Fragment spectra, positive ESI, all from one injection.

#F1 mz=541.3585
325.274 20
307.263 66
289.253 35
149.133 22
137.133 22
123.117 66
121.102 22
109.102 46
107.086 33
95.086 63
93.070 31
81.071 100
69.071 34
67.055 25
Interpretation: Ion formula probably C26H53O11+. CE 27.5.
Fragment ions: 67.055 = C5H7+; 69.071 = C5H9+; 81.071 = C6H9+; 93.070 = C7H9+; 95.086 = C7H11+; 107.086 = C8H11+; 109.102 = C8H13+; 121.102 = C9H13+; 123.117 = C9H15+; 137.133 = C10H17+; 149.133 = C11H17+; 289.253 = C20H33O+

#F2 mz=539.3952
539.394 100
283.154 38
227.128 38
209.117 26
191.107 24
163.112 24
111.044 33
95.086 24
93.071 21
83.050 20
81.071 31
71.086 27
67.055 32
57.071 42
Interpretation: Ion formula probably C31H55O7+. CE 27.5.
Fragment ions: 57.071 = C4H9+; 67.055 = C5H7+; 71.086 = C5H11+; 81.071 = C6H9+; 83.050 = C5H7O+; 93.071 = C7H9+; 95.086 = C7H11+; 111.044 = C6H7O2+; 163.112 = C11H15O+; 191.107 = C12H15O2+; 209.117 = C12H17O3+; 227.128 = C12H19O4+; 283.154 = C15H23O5+; 539.394 = C31H55O7+ precursor

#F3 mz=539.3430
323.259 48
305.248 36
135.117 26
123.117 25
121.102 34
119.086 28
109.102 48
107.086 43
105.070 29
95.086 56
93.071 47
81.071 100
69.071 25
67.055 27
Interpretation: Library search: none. Formula: undetermined. By mass alone: 135.117 C10H15+, 123.117 C9H15+, 121.102 C9H13+, 119.086 C9H11+, 109.102 C8H13+, 107.086 C8H11+, 105.070 C8H9+, 95.086 C7H11+, 93.071 C7H9+, 81.071 C6H9+. CE 27.5.

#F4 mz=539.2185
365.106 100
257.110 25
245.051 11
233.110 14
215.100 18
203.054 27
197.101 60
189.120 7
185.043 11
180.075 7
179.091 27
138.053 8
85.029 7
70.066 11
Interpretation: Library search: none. Formula: undetermined. By mass alone: 85.029 C4H5O2+. CE 27.5.

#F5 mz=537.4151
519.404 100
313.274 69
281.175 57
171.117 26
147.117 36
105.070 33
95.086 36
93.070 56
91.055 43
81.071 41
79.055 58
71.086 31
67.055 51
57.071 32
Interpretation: Ion formula probably C32H57O6+. CE 27.5.
Fragment ions: 57.071 = C4H9+; 67.055 = C5H7+; 71.086 = C5H11+; 79.055 = C6H7+; 81.071 = C6H9+; 91.055 = C7H7+; 93.070 = C7H9+; 95.086 = C7H11+; 105.070 = C8H9+; 147.117 = C11H15+; 171.117 = C13H15+; 281.175 = C16H25O4+; 313.274 = C19H37O3+; 519.404 = C32H55O5+ loss of H2O

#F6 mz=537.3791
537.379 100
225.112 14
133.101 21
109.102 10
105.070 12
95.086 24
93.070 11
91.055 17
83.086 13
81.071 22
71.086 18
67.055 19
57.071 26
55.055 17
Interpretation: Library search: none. Formula: undetermined. By mass alone: 133.101 C10H13+, 109.102 C8H13+, 105.070 C8H9+, 95.086 C7H11+, 93.070 C7H9+, 91.055 C7H7+, 83.086 C6H11+, 81.071 C6H9+. Possible markers: 91.055 (benzyl or tropylium). CE 27.5.

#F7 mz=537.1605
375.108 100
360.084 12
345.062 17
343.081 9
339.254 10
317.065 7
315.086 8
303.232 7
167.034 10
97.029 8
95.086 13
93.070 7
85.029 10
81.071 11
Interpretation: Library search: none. Formula: undetermined. Losses from the precursor: C6H10O5 to 375.108. By mass alone: 97.029 C5H5O2+, 95.086 C7H11+, 93.070 C7H9+, 85.029 C4H5O2+, 81.071 C6H9+. CE 27.5.

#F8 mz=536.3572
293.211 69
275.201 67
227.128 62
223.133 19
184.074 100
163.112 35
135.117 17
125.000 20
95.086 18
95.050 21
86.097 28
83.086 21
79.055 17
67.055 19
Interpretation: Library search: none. Ranked ion formulas (unconfirmed): C30H50NO7+ (score 0.21, explains 84%). By mass alone: 163.112 C11H15O+, 135.117 C10H15+, 95.086 C7H11+, 95.050 C6H7O+, 86.097 C5H12N+, 83.086 C6H11+. CE 27.5.

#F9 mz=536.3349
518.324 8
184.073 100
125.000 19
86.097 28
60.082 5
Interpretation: Likely formula C26H50NO8P ([M+H]+, ion C26H51NO8P+). CE 27.5.
Fragment ions: 60.082 = C3H10N+; 86.097 = C5H12N+; 125.000 = C2H6O4P+; 184.073 = C5H15NO4P+; 518.324 = C26H49NO7P+ loss of H2O

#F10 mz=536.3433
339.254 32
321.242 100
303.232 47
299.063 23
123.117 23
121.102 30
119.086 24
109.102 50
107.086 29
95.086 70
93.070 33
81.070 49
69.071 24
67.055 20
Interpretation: Likely formula C26H46O10 ([M+NH4]+, ion C26H50NO10+). CE 27.5.
Fragment ions: 67.055 = C5H7+; 69.071 = C5H9+; 81.070 = C6H9+; 93.070 = C7H9+; 95.086 = C7H11+; 107.086 = C8H11+; 109.102 = C8H13+; 119.086 = C9H11+; 121.102 = C9H13+; 123.117 = C9H15+; 339.254 = C20H35O4+

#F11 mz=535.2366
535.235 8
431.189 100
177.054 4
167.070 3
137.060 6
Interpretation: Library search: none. Ranked ion formulas (unconfirmed): C22H40NaO13+ (score 0.51, explains 83%); C28H39O8S+ (score 0.23, explains 83%). If right, neutral C22H40O13, [M+Na]+. Assuming C22H40NaO13+: peaks explained: 431.189 C18H32NaO10+, 177.054 C10H9O3+, 137.060 C8H9O2+. CE 27.5.

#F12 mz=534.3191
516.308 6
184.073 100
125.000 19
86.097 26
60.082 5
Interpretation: Probably PC 18:2, C26H48NO8P, as [M+H]+. CE 27.5.
Fragment ions: 60.082 = C3H10N+; 86.097 = C5H12N+; 125.000 = C2H6O4P+; 184.073 = C5H15NO4P+; 516.308 = C26H47NO7P+ loss of H2O

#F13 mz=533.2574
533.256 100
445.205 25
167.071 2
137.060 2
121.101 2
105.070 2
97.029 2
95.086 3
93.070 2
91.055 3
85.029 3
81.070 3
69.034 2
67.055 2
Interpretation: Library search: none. Ranked ion formulas (unconfirmed): C23H42NaO12+ (score 0.44, explains 92%); C29H41O7S+ (score 0.39, explains 92%). By mass alone: 137.060 C8H9O2+, 121.101 C9H13+, 105.070 C8H9+, 97.029 C5H5O2+, 95.086 C7H11+, 93.070 C7H9+, 91.055 C7H7+, 85.029 C4H5O2+, 81.070 C6H9+, 69.034 C4H5O+, 67.055 C5H7+. CE 27.5.

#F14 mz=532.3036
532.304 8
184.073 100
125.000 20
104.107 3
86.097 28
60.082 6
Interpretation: A weak lead: PC 18:3, C26H46NO8P, [M+H]+. CE 27.5.
Fragment ions: 60.082 = C3H10N+; 86.097 = C5H12N+; 125.000 = C2H6O4P+; 184.073 = C5H15NO4P+; 532.304 = C26H47NO8P+ precursor

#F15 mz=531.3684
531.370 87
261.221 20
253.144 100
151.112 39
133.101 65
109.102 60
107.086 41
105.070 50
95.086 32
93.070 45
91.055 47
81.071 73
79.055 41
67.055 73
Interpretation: Likely formula C32H50O6 ([M+H]+, ion C32H51O6+). CE 27.5.
Fragment ions: 67.055 = C5H7+; 79.055 = C6H7+; 81.071 = C6H9+; 91.055 = C7H7+; 93.070 = C7H9+; 95.086 = C7H11+; 105.070 = C8H9+; 107.086 = C8H11+; 109.102 = C8H13+; 133.101 = C10H13+; 151.112 = C10H15O+; 253.144 = C14H21O4+; 261.221 = C18H29O+; 531.370 = C32H51O6+ precursor

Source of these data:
Organism listed for the study: Macadamia ternifolia
Mass spectrometer: Q Exactive
Dataset: Reference metabolome of Macadamia ternifolia, several tissues, redundant spectra removed
